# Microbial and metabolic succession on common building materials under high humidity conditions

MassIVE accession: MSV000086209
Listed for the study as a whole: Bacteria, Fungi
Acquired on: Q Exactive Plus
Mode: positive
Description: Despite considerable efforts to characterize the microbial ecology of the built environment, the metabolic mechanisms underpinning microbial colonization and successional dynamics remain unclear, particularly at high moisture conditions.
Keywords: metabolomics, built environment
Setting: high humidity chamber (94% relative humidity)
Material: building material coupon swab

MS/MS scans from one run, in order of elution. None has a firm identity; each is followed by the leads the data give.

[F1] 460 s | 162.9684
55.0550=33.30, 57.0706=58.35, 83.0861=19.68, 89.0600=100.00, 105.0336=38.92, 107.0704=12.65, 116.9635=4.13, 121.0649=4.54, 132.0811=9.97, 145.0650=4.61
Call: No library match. No formula scored well.

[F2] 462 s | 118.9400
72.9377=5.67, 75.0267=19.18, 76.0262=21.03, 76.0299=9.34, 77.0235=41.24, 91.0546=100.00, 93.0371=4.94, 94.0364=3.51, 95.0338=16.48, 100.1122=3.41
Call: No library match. No formula scored well.

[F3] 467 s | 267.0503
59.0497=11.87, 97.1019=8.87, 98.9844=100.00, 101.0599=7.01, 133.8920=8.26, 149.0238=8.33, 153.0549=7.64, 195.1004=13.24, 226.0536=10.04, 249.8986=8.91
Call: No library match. No formula scored well. By mass alone: 59.0497 C3H7O+.

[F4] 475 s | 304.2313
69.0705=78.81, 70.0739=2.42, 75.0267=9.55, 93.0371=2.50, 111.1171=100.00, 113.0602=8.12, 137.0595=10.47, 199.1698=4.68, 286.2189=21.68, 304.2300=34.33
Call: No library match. Ranked ion formulas (unconfirmed): C16H34NO2S+, score 0.15. By mass alone: 111.1171 C8H15+, 69.0705 C5H9+.

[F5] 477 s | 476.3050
65.9480=5.83, 68.0730=5.35, 87.9746=6.53, 89.0599=100.00 (C4H9O2+ (piece *CCOCCO)), 133.0856=56.25 (C6H13O3+ (piece *CCOCCOCCO)), 148.8150=9.75, 291.6902=10.25, 322.3936=8.91, 370.9052=9.39, 430.6688=9.11
Call: Likely decaethylene glycol, OCCOCCOCCOCCOCCOCCOCCOCCOCCOCCO (C20H42O11, [M+NH4]+). Class: Organooxygen compounds.
Possible structures for C20H42O11 [M+NH4]+ (probability): 0.85 decaethylene glycol, OCCOCCOCCOCCOCCOCCOCCOCCOCCOCCO | 0.04 COC(COCCOCCOCCOCCOCCOCCOCCOCCO)OC | 0.11 none of these

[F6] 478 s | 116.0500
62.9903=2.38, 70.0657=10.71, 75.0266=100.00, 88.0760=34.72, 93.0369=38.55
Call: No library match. No formula scored well.

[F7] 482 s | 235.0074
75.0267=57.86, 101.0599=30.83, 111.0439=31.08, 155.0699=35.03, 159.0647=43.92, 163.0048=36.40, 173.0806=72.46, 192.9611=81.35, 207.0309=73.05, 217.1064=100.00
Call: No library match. No formula scored well. Losses from the precursor: C3H6 to 192.9611.

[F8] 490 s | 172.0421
67.0548=6.45 (C5H7+ loss of C2H3NO2S), 69.0705=12.66 (C5H9+ loss of C2HNO2S), 89.0714=7.75, 93.0702=5.86 (C7H9+ loss of HNO2S), 96.0447=17.03 (C5H6NO+ loss of C2H4OS), 109.1013=13.55, 126.0009=12.00 (C5H4NOS+ loss of C2H6O), 130.9663=21.86, 144.0112=100.00 (C5H6NO2S+ loss of C2H4), 172.0424=9.37 (C7H10NO2S+ precursor)
Call: C7H10NO2S+; most likely C7H9NO2S as [M+H]+. No structure assigned.

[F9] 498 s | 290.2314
109.1013=98.44 (C8H13+ loss of C7H19NO4), 123.0442=31.74 (C7H7O2+ loss of C8H25NO2), 123.0804=14.07 (C8H11O+ loss of C7H21NO3), 127.1116=34.20 (C8H15O+ loss of C7H17NO3), 139.0383=70.75, 151.1115=26.27 (C10H15O+ loss of C5H17NO3), 181.0495=36.06, 191.1437=28.93 (C13H19O+ loss of C2H13NO3), 209.1530=100.00 (C13H21O2+ loss of C2H11NO2), 227.1634=47.53 (C13H23O3+ loss of C2H9NO)
Call: Best ion formula, uncertain: C15H32NO4+.

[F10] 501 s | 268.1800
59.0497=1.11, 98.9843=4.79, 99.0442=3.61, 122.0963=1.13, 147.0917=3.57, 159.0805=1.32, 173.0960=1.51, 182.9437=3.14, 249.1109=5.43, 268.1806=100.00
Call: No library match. No formula scored well. By mass alone: 122.0963 C8H12N+, 59.0497 C3H7O+.

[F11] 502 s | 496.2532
107.0493=100.00 (C7H7O+), 108.0526=3.67, 121.0648=2.54, 133.0646=20.45 (C9H9O+), 147.0801=11.79 (C10H11O+), 161.0958=5.65 (C11H13O+), 187.1114=26.95 (C13H15O+), 188.1147=2.83, 281.1529=7.07
Call: Tentatively OCC1OC(OC(CCc2ccc(O)cc2)CC(O)CCc2ccc(O)cc2)C(O)C(O)C1O or a related isomer (C25H34O9, [M+NH4]+).
Possible structures for C25H34O9 [M+NH4]+ (probability): 0.52 OCC1OC(OC(CCc2ccc(O)cc2)CC(O)CCc2ccc(O)cc2)C(O)C(O)C1O | 0.06 OCC1OC(OC(CCc2ccc(O)cc2)C(O)CCCc2ccc(O)cc2)C(O)C(O)C1O | 0.42 none of these

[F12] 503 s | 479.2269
107.0493=100.00 (C7H7O+), 108.0527=5.30, 133.0645=21.68 (C9H9O+), 145.0645=3.56, 147.0800=10.67 (C10H11O+), 149.0594=4.14 (C9H9O2+), 161.0960=5.23 (C11H13O+), 187.1115=23.57 (C13H15O+)
Call: Tentatively OCC1OC(OC(CCc2ccc(O)cc2)CC(O)CCc2ccc(O)cc2)C(O)C(O)C1O or a related isomer (C25H34O9, [M+H]+).
Possible structures for C25H34O9 [M+H]+ (probability): 0.61 OCC1OC(OC(CCc2ccc(O)cc2)CC(O)CCc2ccc(O)cc2)C(O)C(O)C1O | 0.05 OCC1OC(OC(CCCCc2ccc(O)c(O)c2)CCc2ccc(O)cc2)C(O)C(O)C1O | 0.34 none of these

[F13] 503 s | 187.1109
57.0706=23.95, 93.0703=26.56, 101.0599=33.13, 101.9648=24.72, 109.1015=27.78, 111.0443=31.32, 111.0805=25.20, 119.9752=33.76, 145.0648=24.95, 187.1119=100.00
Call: Best ion formula, uncertain: C13H15O+. A better scan would help confirm this.

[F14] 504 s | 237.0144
96.0446=32.57 (C5H6NO+ loss of C5H3NS2), 98.0062=15.65 (C4H4NS+ loss of C6H5NOS), 111.0138=100.00 (C5H5NS+•), 126.0006=23.60 (C5H4NOS+ loss of C5H5NS), 127.0085=23.46 (C5H5NOS+•), 141.9777=16.83 (C5H4NS2+ loss of C5H5NO), 144.0110=40.26, 159.0647=5.14, 189.0476=22.03 (C10H9N2S+ loss of OS), 237.0144=88.62 (C10H9N2OS2+ precursor)
Call: Best ion formula, uncertain: C10H9N2OS2+. Class: Pyridines and derivatives.
Possible structures for C10H8N2OS2 [M+H]+ (probability): 0.17 1-oxido-2-(pyridin-2-yldisulfanyl)pyridin-1-ium, [O-][n+]1ccccc1SSc1ccccn1 | 0.07 2-pyridin-2-ylsulfinylsulfanylpyridine, [O-][S+](Sc1ccccn1)c1ccccn1 | 0.76 none of these

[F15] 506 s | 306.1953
69.0705=8.23 (C5H9+), 70.0737=2.52, 97.0649=1.32, 111.1168=8.05 (C8H15+ loss of C12H9N3), 112.1201=5.67, 113.9366=1.16, 224.1175=27.00 (C14H14N3+ loss of C6H10), 225.1233=1.47, 287.2209=9.94, 306.1956=100.00 (C20H24N3+ precursor)
Call: C20H24N3+; most likely C20H23N3 as [M+H]+. No structure assigned.

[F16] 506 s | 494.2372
99.0805=15.27 (C6H11O+), 107.0492=93.51 (C7H7O+), 133.0645=69.48 (C9H9O+), 211.0748=14.97 (C14H11O2+), 223.0748=22.72 (C15H11O2+), 237.0905=31.25 (C16H13O2+), 261.1262=17.72 (C19H17O+), 279.1367=100.00, 280.1409=16.56, 297.1476=82.91 (C19H21O3+ loss of C6H15NO6)
Call: C25H36NO9+; most likely C25H32O9 as [M+NH4]+. No structure assigned.
Possible structures for C25H32O9 [M+NH4]+ (probability): 0.30 O=C(CCc1ccc(O)cc1)CC(CCc1ccc(O)cc1)OC1OC(CO)C(O)C(O)C1O | 0.70 none of these

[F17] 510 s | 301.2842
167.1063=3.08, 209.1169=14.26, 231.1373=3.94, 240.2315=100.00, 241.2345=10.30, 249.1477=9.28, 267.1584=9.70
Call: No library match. Ranked ion formulas (unconfirmed): C17H37N2O2+, score 0.15.

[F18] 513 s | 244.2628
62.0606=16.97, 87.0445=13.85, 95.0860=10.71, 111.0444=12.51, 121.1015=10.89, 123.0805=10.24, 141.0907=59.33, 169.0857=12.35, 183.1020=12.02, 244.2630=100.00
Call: C15H34NO+; most likely C15H33NO as [M+H]+. No structure assigned.

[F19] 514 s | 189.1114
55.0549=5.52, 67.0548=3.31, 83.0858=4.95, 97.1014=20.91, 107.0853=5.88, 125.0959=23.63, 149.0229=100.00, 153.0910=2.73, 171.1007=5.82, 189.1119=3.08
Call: Tentatively Azelaic acid, O=C(O)CCCCCCCC(=O)O (C9H16O4, [M+H]+). Much of the strong signal is not assigned to this ion.

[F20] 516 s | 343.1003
75.0265=30.86, 81.0338=9.08 (C5H5O+), 93.0369=8.45, 98.9845=30.71, 105.0337=12.40 (C7H5O+), 113.9358=8.77, 139.0753=7.67 (C8H11O2+), 163.0750=12.41 (C10H11O2+ loss of C5H8O7), 181.0489=100.00 (C9H9O4+ loss of C6H10O5), 230.2484=8.79
Call: Best ion formula, uncertain: C15H19O9+. The call may need more than this one scan.
Possible structures for C15H20O10 [M+H-H2O]+ (probability): 0.23 COc1cc(C(=O)OCC2OC(O)C(O)C(O)C2O)cc(OC)c1O | 0.04 Benzoic acid + 1O, 2MeO, O-Hex, COc1cc(C(=O)OC2OC(CO)C(O)C(O)C2O)cc(OC)c1O | 0.73 none of these

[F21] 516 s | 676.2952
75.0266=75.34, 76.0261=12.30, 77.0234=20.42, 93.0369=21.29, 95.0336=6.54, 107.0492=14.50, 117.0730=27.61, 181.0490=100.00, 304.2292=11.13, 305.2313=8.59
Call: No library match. No formula scored well. By mass alone: 77.0234 C2H5O3+.

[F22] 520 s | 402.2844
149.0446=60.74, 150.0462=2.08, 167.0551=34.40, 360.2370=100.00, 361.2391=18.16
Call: Reads as siloxane background ion.

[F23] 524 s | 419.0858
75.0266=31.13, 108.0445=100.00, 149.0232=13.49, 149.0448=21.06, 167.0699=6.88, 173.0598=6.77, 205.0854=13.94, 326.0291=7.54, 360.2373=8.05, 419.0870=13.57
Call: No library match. Ranked ion formulas (unconfirmed): C14H19N4O9S+, score 0.08.

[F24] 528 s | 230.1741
81.0703=17.40 (C6H9+ loss of C6H15NO3), 111.0444=21.77 (C6H7O2+ loss of C6H17NO), 149.1327=28.37 (C11H17+ loss of CH7NO3), 166.1583=36.67 (C11H20N+ loss of CH2O2 + H2O), 167.1427=16.24 (C11H19O+ loss of CH5NO2), 194.1540=27.61 (C12H20NO+ loss of 2 H2O), 195.1381=15.37 (C12H19O2+ loss of H2O + NH3), 206.9405=100.00, 207.9478=18.41, 212.1638=76.86 (C12H22NO2+ loss of H2O)
Call: The ion is C12H24NO3+.

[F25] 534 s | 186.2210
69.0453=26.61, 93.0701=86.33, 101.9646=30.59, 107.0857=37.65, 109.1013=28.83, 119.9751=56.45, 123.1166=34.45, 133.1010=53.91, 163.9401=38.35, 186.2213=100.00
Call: Best ion formula, uncertain: C12H28N+. Much of the strong signal is not assigned to this ion.

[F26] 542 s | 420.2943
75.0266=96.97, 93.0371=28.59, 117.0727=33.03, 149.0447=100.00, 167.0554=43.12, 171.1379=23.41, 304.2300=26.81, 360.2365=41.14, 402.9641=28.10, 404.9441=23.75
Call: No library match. Ranked ion formulas (unconfirmed): C22H46NO2S2+, score 0.63. If right, neutral C22H45NO2S2, [M+H]+. Assuming C22H46NO2S2+: peaks explained: 360.2365 C19H38NOS2+, 304.2300 C16H34NO2S+, 171.1379 C10H19O2+, 167.0554 C6H15OS2+, 149.0447 C6H13S2+, 117.0727 C6H13S+, 93.0371 C3H9OS+, 75.0266 C3H7S+.

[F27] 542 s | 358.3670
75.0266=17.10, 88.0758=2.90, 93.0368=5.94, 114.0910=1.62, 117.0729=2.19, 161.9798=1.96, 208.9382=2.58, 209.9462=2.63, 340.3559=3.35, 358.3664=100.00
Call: Best ion formula, uncertain: C22H48NO2+.

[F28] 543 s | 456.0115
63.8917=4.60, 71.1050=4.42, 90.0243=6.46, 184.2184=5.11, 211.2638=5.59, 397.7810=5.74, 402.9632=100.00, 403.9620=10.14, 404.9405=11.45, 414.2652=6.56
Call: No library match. No formula scored well.

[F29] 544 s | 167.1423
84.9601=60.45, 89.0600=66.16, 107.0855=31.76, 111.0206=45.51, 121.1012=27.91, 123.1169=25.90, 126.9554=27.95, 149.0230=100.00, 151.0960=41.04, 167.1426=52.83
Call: Best ion formula, uncertain: C11H19O+. Another ion of the same compound would help confirm this. Much of the strong signal is not assigned to this ion.

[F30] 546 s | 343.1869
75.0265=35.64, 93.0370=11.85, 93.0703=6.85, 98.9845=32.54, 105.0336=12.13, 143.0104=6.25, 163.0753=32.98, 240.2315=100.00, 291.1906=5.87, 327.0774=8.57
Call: Best ion formula, uncertain: C21H27O4+. A better scan would help confirm this. Much of the strong signal is not assigned to this ion.

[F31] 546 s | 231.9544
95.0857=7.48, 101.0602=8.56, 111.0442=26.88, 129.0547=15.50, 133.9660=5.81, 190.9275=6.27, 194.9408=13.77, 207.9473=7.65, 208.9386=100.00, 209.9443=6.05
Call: Reads as inorganic or metal-containing ion. A better scan would help confirm this.

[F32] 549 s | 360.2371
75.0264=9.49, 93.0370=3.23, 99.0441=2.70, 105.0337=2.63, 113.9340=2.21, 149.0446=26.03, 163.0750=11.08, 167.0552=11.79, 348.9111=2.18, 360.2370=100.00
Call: Reads as siloxane background ion. A better scan would help confirm this.

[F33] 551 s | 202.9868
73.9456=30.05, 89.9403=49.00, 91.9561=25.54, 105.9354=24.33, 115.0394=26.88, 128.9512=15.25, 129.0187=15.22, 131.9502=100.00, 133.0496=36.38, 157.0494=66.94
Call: Reads as inorganic or metal-containing ion.

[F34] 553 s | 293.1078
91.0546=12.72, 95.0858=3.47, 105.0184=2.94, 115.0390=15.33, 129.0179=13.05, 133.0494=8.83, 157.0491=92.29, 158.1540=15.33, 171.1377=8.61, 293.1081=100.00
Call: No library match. No formula scored well. By mass alone: 91.0546 C7H7+.
